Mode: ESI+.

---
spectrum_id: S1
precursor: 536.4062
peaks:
  107.9683: 9
  135.1119: 6
  150.0666: 14
  152.1656: 6
  168.0772: 100  # C5H15NO3P+
  212.9555: 8
  216.9265: 7
  220.9342: 8
  221.0822: 9
  225.1100: 7
  262.9228: 8
  264.0437: 7
  270.9016: 8
  271.1899: 10
  297.2429: 9  # C18H33O3+
  315.1290: 11
  325.1506: 10
  329.2402: 7
  345.2805: 9
  369.3348: 8  # C23H45O3+
  374.9054: 8
  474.2753: 7
  476.3059: 6
  479.3512: 7  # C25H52O6P+ (loss of C3H7N)
  518.3935: 12  # C28H57NO5P+ (loss of H2O)
  527.1904: 7
  533.4785: 8
  536.4034: 24  # precursor
ID: Ion formula probably C28H59NO6P+. Retention 7.0 min.
Structure candidates for C28H58NO6P [M+H]+, most likely first: CCCCCCCCCCCCCCCCCCOCC(COP(=O)([O-])CC[N+](C)(C)C)OC(C)=O (0.10) | something else (0.90)

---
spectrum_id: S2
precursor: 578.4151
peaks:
  107.9725: 8
  150.0690: 6
  164.9744: 7
  168.0778: 100  # C5H15NO3P+
  168.1063: 9
  169.0834: 9
  170.0797: 6
  220.9315: 6
  247.9526: 7
  274.9228: 8
  284.1226: 5  # C10H23NO6P+
  292.9185: 7
  305.9215: 6
  306.0851: 8
  311.2600: 6
  327.8949: 7
  392.8927: 6
  439.2635: 9
  441.3390: 6  # C29H45O3+
  462.1192: 7
  512.2101: 9
  520.2136: 8
  524.3251: 5
  535.2704: 16
  537.2717: 7
  543.3475: 8
  575.4301: 6
  578.4105: 12  # precursor
ID: Ion formula probably C30H61NO7P+. This scan alone may not settle the call. Retention 7.4 min.

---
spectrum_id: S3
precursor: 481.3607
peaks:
  129.9872: 9
  175.1059: 8
  189.1578: 8
  191.1031: 100  # C10H16NaO2+
  192.1092: 10
  194.9357: 9
  195.0302: 9
  207.1072: 9
  215.1839: 8
  266.1154: 10
  273.0526: 10
  273.1808: 7  # C16H26NaO2+
  274.1817: 7
  307.1629: 10
  313.2534: 21  # C22H33O+
  314.2499: 15
  320.3253: 7
  329.2468: 94
  330.2476: 36
  331.2504: 9
  397.3091: 12
  398.3170: 8
  415.3160: 7
  461.5091: 8
  463.3524: 15  # C30H48NaO2+ (loss of H2O)
  464.3535: 8
  465.3179: 7
  479.3314: 9
ID: Ion formula probably C30H50NaO3+. This scan alone may not settle the call. Retention 7.5 min.

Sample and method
Species named by the depositors: Scleractinia
MS platform: maXis
Preparation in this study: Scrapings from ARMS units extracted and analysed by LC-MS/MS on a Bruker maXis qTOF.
Run details: method: maXis qTOF LC-MS; setting: coral reef with pH gradient, Papua New Guinea; material: ARMS unit scrapings
Study: Papua New Guinea pH gradient ARMS
Tags: marine, coral, ARMS
Accession: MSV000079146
